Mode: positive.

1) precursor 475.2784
**tall (over 25%)** 86.0966 [C5H12N+], 70.0656 [C4H8N+], 249.1082 [C9H17N2O6+]
**medium (5 to 25%)** 72.0811 [C4H10N+], 84.0812 [C5H10N+], 199.1809 [C11H23N2O+], 129.1022 [C6H13N2O+], 84.0447 [C4H6NO+], 175.1191 [C6H15N4O2+], 120.0812 [C8H10N+], 102.0550 [C4H8NO2+], 147.1124 [C6H15N2O2+], 110.0715 [C5H8N3+], 74.0603 [C3H8NO+], 136.0761 [C8H10NO+], 143.1185 [C7H15N2O+], 215.1392 [C10H19N2O3+], 227.1760 [C12H23N2O2+], 231.0984 [C9H15N2O5+]
**short (up to 5%)** 101.0709 [C4H9N2O+], 240.1341 [C11H18N3O3+], 130.0868 [C6H12NO2+], 115.0868 [C5H11N2O+], 148.0608, 260.1608, 201.1242, 265.9130, 173.1291
-> Best ion formula, uncertain: C21H39N4O8+. This scan alone may not settle the call. Elutes at 118 s.
Ranked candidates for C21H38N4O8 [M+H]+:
9% CCC(C)C(N)C(=O)NC(CC(C)C)C(=O)NC(C(=O)NC(CCC(=O)O)C(=O)O)C(C)O
5% CCC(C)C(N)C(=O)NC(C(=O)NC(C(=O)NC(CCC(=O)O)C(=O)O)C(C)O)C(C)CC (in silico)
86% other

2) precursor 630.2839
**tall (over 25%)** 70.0655 [C4H8N+], 255.1457 [C11H19N4O3+], 175.1192 [C6H15N4O2+], 343.2090
**medium (5 to 25%)** 173.0567, 140.0820 [C6H10N3O+], 158.0930 [C6H12N3O2+], 86.0966 [C5H12N+], 630.2903 [C24H40N9O11+ precursor], 288.0823, 272.1707, 84.0442 [C4H6NO+], 212.1393 [C10H18N3O2+], 129.1026 [C6H13N2O+], 458.2380, 115.0867 [C5H11N2O+], 155.0823 [C7H11N2O2+], 581.9679, 503.2122, 228.0401 [C11H6N3O3+], 115.8899, 245.8987, 83.0589
**short (up to 5%)** 64.9972, 54.0727
-> Ion C24H40N9O11+, likely [M+H]+ of C24H39N9O11; structure open. Elutes at 118 s.

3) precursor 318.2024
**tall (over 25%)** 173.1286 [C8H17N2O2+ (C6H11NO3 lost)], 86.0966 [C5H12N+], 159.1130 [C7H15N2O2+ (C7H13NO3 lost)], 70.0655 [C4H8N+], 84.0809 [C5H10N+], 72.0811 [C4H10N+], 136.0760 [C8H10NO+ (C6H18N2O4 lost)], 129.1024 [C6H13N2O+ (C8H15NO4 lost)]
**medium (5 to 25%)** 120.0805 [C8H10N+ (C6H18N2O5 lost)], 110.0713 [C5H8N3+], 130.0861 [C6H12NO2+ (C8H16N2O3 lost)], 147.1129 [C6H15N2O2+ (C8H13NO3 lost)], 201.1239 [C9H17N2O3+ (C5H11NO2 lost)], 87.0555 [C3H7N2O+], 84.0445 [C4H6NO+], 187.1080 [C8H15N2O3+ (C6H13NO2 lost)], 60.0449 [C2H6NO+], 143.1178 [C7H15N2O+ (C7H13NO4 lost)], 128.1066 [C7H14NO+ (C7H14N2O4 lost)]
**short (up to 5%)** 88.0396 [C3H6NO2+], 69.0702 [C5H9+], 74.0605 [C3H8NO+], 114.0914 [C6H12NO+], 102.0916 [C5H12NO+], 175.1189, 115.0868, 204.1353, 200.8125
-> [M+H]+ of C14H27N3O5; a weak lead is Ser-Val-Leu, CC(C)CC(NC(=O)C(NC(=O)C(N)CO)C(C)C)C(=O)O or something close to it. Class: Carboxylic acids and derivatives. Elutes at 123 s.
Ranked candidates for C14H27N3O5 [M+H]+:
20% Ser-Val-Ile, CCC(C)C(NC(=O)C(NC(=O)C(N)CO)C(C)C)C(=O)O
15% Ser-Val-Leu, CC(C)CC(NC(=O)C(NC(=O)C(N)CO)C(C)C)C(=O)O
7% Ser-Leu-Val, CC(C)CC(NC(=O)C(N)CO)C(=O)NC(C(=O)O)C(C)C
58% other

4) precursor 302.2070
**tall (over 25%)** 86.0966 [C5H12N+], 157.1337 [C8H17N2O+ (C6H11NO3 lost)], 185.1286 [C9H17N2O2+ (C5H11NO2 lost)]
**medium (5 to 25%)** 72.0811 [C4H10N+], 118.0865 [C5H12NO2+ (C9H16N2O2 lost)], 84.0809 [C5H10N+]
**short (up to 5%)** 70.0655 [C4H8N+], 231.1705 [C11H23N2O3+ (C3H5NO lost)], 143.1180 [C7H15N2O+ (C7H13NO3 lost)], 158.1373, 173.1290, 110.0713, 87.0998, 129.1024, 120.0809, 175.1187, 84.0444, 60.0448
-> [M+H]+ of C14H27N3O4; a weak lead is Ala-Ile-Val, CCC(C)C(NC(=O)C(C)N)C(=O)NC(C(=O)O)C(C)C or something close to it. Elutes at 127 s.
Ranked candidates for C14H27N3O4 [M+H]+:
58% Ala-Ile-Val, CCC(C)C(NC(=O)C(C)N)C(=O)NC(C(=O)O)C(C)C
6% Ala-Leu-Val, CC(C)CC(NC(=O)C(C)N)C(=O)NC(C(=O)O)C(C)C
36% other

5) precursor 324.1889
**tall (over 25%)** 324.1894 [C14H27N3NaO4+ precursor], 86.0966 [C5H12N+], 225.1211 [C9H18N2NaO3+ (C5H9NO lost)], 70.0655 [C4H8N+], 84.0810 [C5H10N+], 72.0811 [C4H10N+]
**medium (5 to 25%)** 110.0715 [C5H8N3+], 129.1024 [C6H13N2O+ (C8H14NNaO3 lost)], 175.1191, 84.0446 [C4H6NO+], 140.0685 [C5H11NNaO2+ (C9H16N2O2 lost)], 201.1241 [C9H17N2O3+ (C5H10NNaO lost)], 130.0865 [C6H12NO2+ (C8H15N2NaO2 lost)], 147.1129 [C6H15N2O2+ (C8H12NNaO2 lost)], 120.0807 [C8H10N+], 69.0702 [C5H9+], 308.6694, 87.0999, 74.0602 [C3H8NO+], 102.0550 [C4H8NO2+]
**short (up to 5%)** 60.0448 [C2H6NO+], 253.1531, 88.0392, 116.0709, 60.0561, 141.1020, 158.0920, 226.1227
-> Ion C14H27N3NaO4+, likely [M+Na]+ of C14H27N3O4; structure open. Elutes at 127 s.

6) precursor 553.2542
**tall (over 25%)** 110.0714 [C5H8N3+], 155.0928 [C6H11N4O+]
**medium (5 to 25%)** 266.1250 [C11H16N5O3+], 249.0982 [C11H13N4O3+], 86.0966 [C5H12N+], 422.2161 [C18H28N7O5+ (C5H9NOS lost)], 70.0655 [C4H8N+], 72.0811 [C4H10N+], 285.1563, 129.1024 [C6H13N2O+], 305.1355, 248.1141, 323.1458, 394.2215, 288.1096, 84.0447 [C4H6NO+], 186.0875 [C7H12N3O3+], 84.0809 [C5H10N+], 553.2578 [C23H37N8O6S+ precursor]
**short (up to 5%)** 221.1041 [C10H13N4O2+], 101.0711 [C4H9N2O+], 268.1292, 104.0529, 240.1342, 168.0770, 120.0807, 83.0606, 359.1812
-> Best ion formula, uncertain: C23H37N8O6S+. Elutes at 128 s.

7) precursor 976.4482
**tall (over 25%)** 120.0809 [C8H10N+], 70.0655 [C4H8N+], 175.1191 [C6H15N4O2+], 255.1451, 343.2085, 158.0927 [C6H12N3O2+]
**medium (5 to 25%)** 115.0866 [C5H11N2O+], 112.0872 [C5H10N3+], 140.0818 [C6H10N3O+], 272.1730 [C11H22N5O3+], 155.0812 [C7H11N2O2+], 116.0707 [C5H10NO2+], 276.1320 [C10H14N9O+], 288.0827 [C10H14N3O7+], 829.3301 [C39H45N10O11+ (C2H17N3O4 lost)], 60.0561, 723.7529, 212.1392 [C10H18N3O2+], 846.5740, 271.9800, 129.0652 [C5H9N2O2+]
**short (up to 5%)** 191.1179 [C11H15N2O+], 124.8924, 141.1028 [C7H13N2O+], 154.8733
-> [M+H]+ of C41H61N13O15; a weak lead is CC(N)C(=O)NCC(=O)NC(Cc1ccccc1)C(=O)NC(C)C(=O)NCC(=O)NC(CC(=O)O)C(=O)NC(CC(=O)O)C(=O)NC(C)C(=O)N1CCCC1C(=O)NC(CCCN=C(N)N)C(=O)O or something close to it. Elutes at 128 s.
Ranked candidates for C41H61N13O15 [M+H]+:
29% CC(N)C(=O)NCC(=O)NC(Cc1ccccc1)C(=O)NC(C)C(=O)NCC(=O)NC(CC(=O)O)C(=O)NC(CC(=O)O)C(=O)NC(C)C(=O)N1CCCC1C(=O)NC(CCCN=C(N)N)C(=O)O
71% other

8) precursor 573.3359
**tall (over 25%)** 86.0966 [C5H12N+], 70.0655 [C4H8N+], 72.0811 [C4H10N+], 573.3337 [C24H45N8O8+ precursor], 129.1021 [C6H13N2O+]
**medium (5 to 25%)** 84.0811 [C5H10N+], 175.1192 [C6H15N4O2+], 110.0713 [C5H8N3+], 101.0708 [C4H9N2O+], 84.0445 [C4H6NO+], 136.0759 [C8H10NO+], 147.0769 [C5H11N2O3+], 116.0707 [C5H10NO2+], 147.1136 [C6H15N2O2+], 130.0859 [C6H12NO2+]
**short (up to 5%)** 115.0869 [C5H11N2O+], 242.1515, 185.0917 [C8H13N2O3+], 243.1546, 74.0604 [C3H8NO+], 169.1335 [C9H17N2O+], 158.0928 [C6H12N3O2+], 215.1378, 267.1292, 222.7766, 129.9627, 223.9261, 180.0456
-> Best ion formula, uncertain: C24H45N8O8+. Elutes at 130 s.

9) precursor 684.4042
**tall (over 25%)** 70.0656 [C4H8N+], 175.1190 [C6H15N4O2+], 183.1497 [C10H19N2O+], 684.4042 [C30H54N9O9+ precursor]
**medium (5 to 25%)** 86.0965 [C5H12N+], 72.0812 [C4H10N+], 116.0708 [C5H10NO2+], 129.1026 [C6H13N2O+], 211.1448 [C11H19N2O2+], 110.0712 [C5H8N3+], 141.1022 [C7H13N2O+], 60.0561, 269.1251
**short (up to 5%)** 386.9508, 115.0865 [C5H11N2O+]
-> Ion C30H54N9O9+, likely [M+H]+ of C30H53N9O9; structure open. Elutes at 131 s.

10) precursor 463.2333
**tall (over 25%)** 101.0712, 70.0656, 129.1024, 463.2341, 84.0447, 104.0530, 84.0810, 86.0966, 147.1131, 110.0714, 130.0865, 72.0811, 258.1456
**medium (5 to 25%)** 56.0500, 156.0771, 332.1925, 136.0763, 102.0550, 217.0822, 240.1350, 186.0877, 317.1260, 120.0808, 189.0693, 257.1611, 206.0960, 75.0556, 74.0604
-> Low-mass fragments fit 156.0771 C6H10N3O2+, 147.1131 C6H15N2O2+, 136.0763 C8H10NO+, 130.0865 C6H12NO2+, 129.1024 C6H13N2O+, 120.0808 C8H10N+, 110.0714 C5H8N3+, 102.0550 C4H8NO2+, 101.0712 C4H9N2O+, 86.0966 C5H12N+, 84.0810 C5H10N+, 84.0447 C4H6NO+, 75.0556 C2H7N2O+, 74.0604 C3H8NO+, 72.0811 C4H10N+, 70.0656 C4H8N+, 56.0500 C3H6N+. Often a marker: 136.0763 (tyrosine immonium), 110.0714 (histidine immonium), 86.0966 (leucine or isoleucine immonium); isomers are possible. Candidate ion formulas, none certain: C18H35N6O6S+, score 0.24. Elutes at 136 s.

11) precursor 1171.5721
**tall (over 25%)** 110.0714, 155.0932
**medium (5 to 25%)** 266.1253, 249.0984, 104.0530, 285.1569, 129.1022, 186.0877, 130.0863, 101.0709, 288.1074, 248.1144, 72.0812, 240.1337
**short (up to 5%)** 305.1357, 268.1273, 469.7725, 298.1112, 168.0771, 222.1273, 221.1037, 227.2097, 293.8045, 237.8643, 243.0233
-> Low-mass fragments fit 155.0932 C6H11N4O+, 130.0863 C6H12NO2+, 129.1022 C6H13N2O+, 110.0714 C5H8N3+, 101.0709 C4H9N2O+, 72.0812 C4H10N+. Often a marker: 110.0714 (histidine immonium); isomers are possible. Elutes at 137 s.

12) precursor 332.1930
**tall (over 25%)** 86.0966 [C5H12N+], 129.1024 [C6H13N2O+], 84.0810 [C5H10N+], 147.1129 [C6H15N2O2+ (C7H11N3O3 lost)], 70.0655 [C4H8N+], 75.0556 [C2H7N2O+], 130.0866 [C6H12NO2+], 332.1931 [C13H26N5O5+ precursor], 169.0612 [C7H9N2O3+ (C6H17N3O2 lost)], 72.0811 [C4H10N+], 120.0810 [C8H10N+], 129.0659 [C5H9N2O2+], 186.0875 [C7H12N3O3+ (C6H14N2O2 lost)]
**medium (5 to 25%)** 84.0446 [C4H6NO+], 136.0759 [C8H10NO+ (C5H16N4O4 lost)], 173.1290 [C8H17N2O2+ (C5H9N3O3 lost)], 110.0714 [C5H8N3+], 141.0661 [C6H9N2O2+ (C7H17N3O3 lost)], 152.0347 [C7H6NO3+ (C6H20N4O2 lost)], 187.1445 [C9H19N2O2+ (C4H7N3O3 lost)], 74.0604 [C3H8NO+], 175.1193 [C6H15N4O2+ (C7H11NO3 lost)], 158.0925 [C6H12N3O2+ (C7H14N2O3 lost)], 102.0549 [C4H8NO2+], 201.1238 [C9H17N2O3+ (C4H9N3O2 lost)], 258.1465, 297.1562 [C13H21N4O4+ (H2O + NH3 lost)], 56.0500 [C3H6N+]
-> Ion formula C13H26N5O5+; adduct and structure open. Class: Polypeptides. This scan alone may not settle the call. Elutes at 138 s.

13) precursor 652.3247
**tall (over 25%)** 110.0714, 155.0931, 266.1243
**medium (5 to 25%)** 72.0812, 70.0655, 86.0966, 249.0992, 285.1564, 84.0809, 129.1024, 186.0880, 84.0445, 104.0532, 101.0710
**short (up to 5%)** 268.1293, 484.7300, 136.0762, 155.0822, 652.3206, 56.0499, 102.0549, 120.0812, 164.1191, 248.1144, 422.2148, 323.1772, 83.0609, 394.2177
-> Low-mass fragments fit 155.0931 C6H11N4O+, 129.1024 C6H13N2O+, 110.0714 C5H8N3+, 101.0710 C4H9N2O+, 86.0966 C5H12N+, 84.0809 C5H10N+, 84.0445 C4H6NO+, 72.0812 C4H10N+, 70.0655 C4H8N+. Often a marker: 110.0714 (histidine immonium), 86.0966 (leucine or isoleucine immonium), 70.0655 (proline immonium); isomers are possible. Elutes at 138 s.

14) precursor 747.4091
**tall (over 25%)** 129.1026 [C6H13N2O+], 84.0810 [C5H10N+], 86.0967 [C5H12N+], 174.0584 [C7H12NO2S+], 289.0851, 360.1234, 70.0653 [C4H8N+]
**medium (5 to 25%)** 275.2071, 110.0713 [C5H8N3+], 175.1186 [C6H15N4O2+], 84.0445 [C4H6NO+], 130.0863 [C6H12NO2+], 72.0813 [C4H10N+], 332.1254, 147.1129 [C6H15N2O2+], 159.0762 [C6H11N2O3+], 121.8509, 162.1015, 127.8587, 153.1906, 289.0575, 98.0604 [C5H8NO+], 314.8812, 144.9031
**short (up to 5%)** 66.9615
-> Best ion formula, uncertain: C32H59N8O10S+. Class: Polypeptides. Elutes at 139 s.

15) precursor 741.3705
**tall (over 25%)** 110.0714 [C5H8N3+], 155.0932 [C6H11N4O+], 249.0983, 266.1245
**medium (5 to 25%)** 70.0655 [C4H8N+], 285.1554, 72.0811 [C4H10N+], 129.1023 [C6H13N2O+], 248.1143 [C11H14N5O2+], 221.1038, 422.2155, 104.0531 [C4H10NS+], 84.0446 [C4H6NO+], 305.1359, 288.1087
**short (up to 5%)** 86.0969 [C5H12N+], 84.0813 [C5H10N+], 176.0822 [C9H10N3O+], 74.0599, 232.8842, 451.5167, 101.0709, 129.0657
-> Ion C31H53N10O9S+, likely [M+H]+ of C31H52N10O9S; structure open. Elutes at 139 s.

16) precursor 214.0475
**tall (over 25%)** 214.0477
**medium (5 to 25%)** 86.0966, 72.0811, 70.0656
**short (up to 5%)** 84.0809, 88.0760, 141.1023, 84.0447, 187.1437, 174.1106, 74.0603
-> Best ion formula, uncertain: C10H9NNaO3+. The call may need more than this one scan. Elutes at 140 s.

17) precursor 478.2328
**tall (over 25%)** 70.0655 [C4H8N+], 86.0966 [C5H12N+], 101.0711 [C4H9N2O+], 173.1287 [C8H17N2O2+], 260.1062 [C10H18N3O3S+], 72.0811 [C4H10N+], 84.0446 [C4H6NO+], 84.0809 [C5H10N+], 120.0810 [C8H10N+], 129.1022 [C6H13N2O+], 110.0714 [C5H8N3+]
**medium (5 to 25%)** 261.0901 [C10H17N2O4S+], 201.1240 [C9H17N2O3+], 167.0819 [C8H11N2O2+], 102.0549 [C4H8NO2+], 185.1650 [C10H21N2O+], 278.1173 [C10H20N3O4S+], 60.0448 [C2H6NO+], 136.0760 [C8H10NO+], 130.0864 [C6H12NO2+], 74.0604 [C3H8NO+], 87.0555 [C3H7N2O+], 213.0872 [C9H13N2O4+], 116.0706 [C5H10NO2+], 147.1131 [C6H15N2O2+], 150.0584 [C5H12NO2S+], 187.1444 [C9H19N2O2+], 175.1191 [C6H15N4O2+]
-> Ion C19H36N5O7S+, likely [M+H]+ of C19H35N5O7S; structure open. This scan alone may not settle the call. Elutes at 144 s.
Ranked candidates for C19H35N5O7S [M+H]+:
7% CSCCC(NC(=O)C(CCC(N)=O)NC(=O)C(CC(C)C)NC(=O)C(N)CO)C(=O)O (in silico)
6% CCC(C)C(NC(=O)C(N)CO)C(=O)NC(CCC(N)=O)C(=O)NC(CCSC)C(=O)O (in silico)
87% other

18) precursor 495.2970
**tall (over 25%)** 495.2973 [C28H39N4O4+ precursor], 86.0966 [C5H12N+], 70.0655 [C4H8N+], 84.0810 [C5H10N+], 112.1122 [C7H14N+], 72.0811 [C4H10N+]
**medium (5 to 25%)** 466.2704 [C27H36N3O4+ (CH3N lost)], 100.0757 [C5H10NO+], 155.1181 [C8H15N2O+], 120.0808 [C8H10N+], 129.1024 [C6H13N2O+], 84.0445 [C4H6NO+], 110.0714 [C5H8N3+], 225.0912 [C15H13O2+], 478.2707 [C28H36N3O4+ (NH3 lost)], 129.1386 [C7H17N2+], 452.2551 [C26H34N3O4+ (C2H5N lost)], 98.0965 [C6H12N+], 136.0758 [C8H10NO+], 56.0500 [C3H6N+], 102.0552 [C4H8NO2+], 421.2119 [C25H29N2O4+ (C3H10N2 lost)], 350.1765 [C22H24NO3+ (C6H15N3O lost)], 271.0955 [C14H13N3O3+•], 113.0711 [C5H9N2O+], 101.0709 [C4H9N2O+], 253.0865 [C16H13O3+], 213.0912 [C14H13O2+]
-> Ion C28H39N4O4+, likely [M+H]+ of C28H38N4O4; structure open. Elutes at 145 s.
Ranked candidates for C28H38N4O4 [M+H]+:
17% O=C1CC2NCCCNCCCCN(CCCN1)C(=O)CCc1ccc(O)c(c1)Oc1ccc2cc1 (in silico)
83% other

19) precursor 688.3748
**tall (over 25%)** 70.0655 [C4H8N+], 86.0966 [C5H12N+], 72.0811 [C4H10N+], 84.0810 [C5H10N+], 688.3737 [C30H51N9NaO8+ precursor], 129.1026 [C6H13N2O+], 159.0916 [C10H11N2+], 200.1394 [C9H18N3O2+]
**medium (5 to 25%)** 84.0444 [C4H6NO+], 110.0714 [C5H8N3+], 102.0550 [C4H8NO2+], 514.3141, 120.0805 [C8H10N+], 164.2140, 201.0883, 56.0497 [C3H6N+], 117.8982, 74.0604 [C3H8NO+], 357.6948, 101.0711 [C4H9N2O+]
-> Ion C30H51N9NaO8+, likely [M+Na]+ of C30H51N9O8; structure open. Another ion of the same compound would help confirm this. Elutes at 146 s.

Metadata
Sample origin: Mus musculus
Instrument: Q Exactive
Study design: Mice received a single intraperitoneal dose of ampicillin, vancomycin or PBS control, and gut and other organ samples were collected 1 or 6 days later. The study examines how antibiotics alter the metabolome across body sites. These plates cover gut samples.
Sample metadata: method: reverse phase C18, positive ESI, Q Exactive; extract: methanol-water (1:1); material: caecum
Project: ABX 3D Mouse Plates 1-16
Accession: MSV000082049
